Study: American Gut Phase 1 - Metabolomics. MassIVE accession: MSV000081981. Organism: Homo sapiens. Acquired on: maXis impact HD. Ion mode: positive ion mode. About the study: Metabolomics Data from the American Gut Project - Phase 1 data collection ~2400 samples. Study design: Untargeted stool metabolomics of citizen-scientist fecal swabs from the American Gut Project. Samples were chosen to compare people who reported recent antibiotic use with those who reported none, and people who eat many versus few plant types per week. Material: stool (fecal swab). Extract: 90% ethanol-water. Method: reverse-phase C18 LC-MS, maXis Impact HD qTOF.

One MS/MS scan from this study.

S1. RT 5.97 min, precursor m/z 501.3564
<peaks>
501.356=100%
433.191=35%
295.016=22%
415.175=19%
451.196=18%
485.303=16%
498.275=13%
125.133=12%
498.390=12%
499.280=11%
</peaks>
Tentative composition C29H50NaO5+. This ion alone may not settle the call. Much of the strong signal is not assigned to this ion.
